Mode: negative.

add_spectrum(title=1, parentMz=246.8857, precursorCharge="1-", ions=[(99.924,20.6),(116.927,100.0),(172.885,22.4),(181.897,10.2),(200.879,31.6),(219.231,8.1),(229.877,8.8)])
Likely inorganic or metal-containing ion. Estimated probability 0.80. RT = 224 s Energy setting: 40.

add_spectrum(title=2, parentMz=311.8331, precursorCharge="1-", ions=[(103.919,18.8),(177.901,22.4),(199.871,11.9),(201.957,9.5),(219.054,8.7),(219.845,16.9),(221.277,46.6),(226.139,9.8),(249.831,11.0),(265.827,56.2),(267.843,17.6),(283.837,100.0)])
Likely inorganic or metal-containing ion. Estimated probability 0.80. RT = 224 s Energy setting: 40.

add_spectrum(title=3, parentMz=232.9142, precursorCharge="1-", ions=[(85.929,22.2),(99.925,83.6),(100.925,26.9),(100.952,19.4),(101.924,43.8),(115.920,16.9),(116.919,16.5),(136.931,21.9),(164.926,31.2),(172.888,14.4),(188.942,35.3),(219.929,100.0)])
Likely inorganic or metal-containing ion. Estimated probability 0.80. The spectrum may be mixed. RT = 223 s Energy setting: 40.

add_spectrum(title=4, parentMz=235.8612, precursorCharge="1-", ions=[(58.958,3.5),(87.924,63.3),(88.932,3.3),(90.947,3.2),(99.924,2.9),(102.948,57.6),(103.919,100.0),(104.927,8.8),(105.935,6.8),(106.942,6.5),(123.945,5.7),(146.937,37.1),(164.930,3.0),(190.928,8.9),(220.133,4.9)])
Likely inorganic or metal-containing ion. Estimated probability 0.80. The spectrum may be mixed. RT = 224 s Energy setting: 40.

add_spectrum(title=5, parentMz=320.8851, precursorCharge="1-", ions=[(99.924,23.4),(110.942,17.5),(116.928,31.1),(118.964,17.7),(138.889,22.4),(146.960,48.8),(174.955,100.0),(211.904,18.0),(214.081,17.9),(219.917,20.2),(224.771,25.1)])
Likely inorganic or metal-containing ion. Estimated probability 0.80. The spectrum may be mixed. RT = 224 s Energy setting: 40.

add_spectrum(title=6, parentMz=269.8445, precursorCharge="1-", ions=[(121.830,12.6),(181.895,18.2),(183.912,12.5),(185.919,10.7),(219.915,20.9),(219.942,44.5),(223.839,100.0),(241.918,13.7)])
Likely inorganic or metal-containing ion. Estimated probability 0.80. The spectrum may be mixed. RT = 224 s Energy setting: 40.

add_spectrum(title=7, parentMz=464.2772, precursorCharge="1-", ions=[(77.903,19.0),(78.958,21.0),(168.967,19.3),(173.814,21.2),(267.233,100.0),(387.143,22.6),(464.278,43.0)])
Tentative composition C22H43NO7P-. RT = 224 s Energy setting: 40.

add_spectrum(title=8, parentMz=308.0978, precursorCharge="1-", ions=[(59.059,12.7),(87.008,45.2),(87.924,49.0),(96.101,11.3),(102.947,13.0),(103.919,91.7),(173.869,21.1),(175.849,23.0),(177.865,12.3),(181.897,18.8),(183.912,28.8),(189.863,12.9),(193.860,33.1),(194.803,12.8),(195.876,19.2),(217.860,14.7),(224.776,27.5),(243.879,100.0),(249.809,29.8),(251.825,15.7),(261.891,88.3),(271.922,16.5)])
Tentative composition C11H18NO9-. The call may need more than this one scan. Much of the strong signal is not assigned to this ion. The spectrum may be mixed. RT = 224 s Energy setting: 40.

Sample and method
Organism: Edwardsiella tarda
Mass spectrometer: Agilent 6470A
Sample: strain: ATCC 15947; time: 5 h; treatment: control (no arginine); medium: M9 minimal medium; material: Bacterial cells; chromatography: Normal phase; Agilent ZORBAX Eclipse Plus C18 (100 x 2.1 mm, 3.5 µm)
Study: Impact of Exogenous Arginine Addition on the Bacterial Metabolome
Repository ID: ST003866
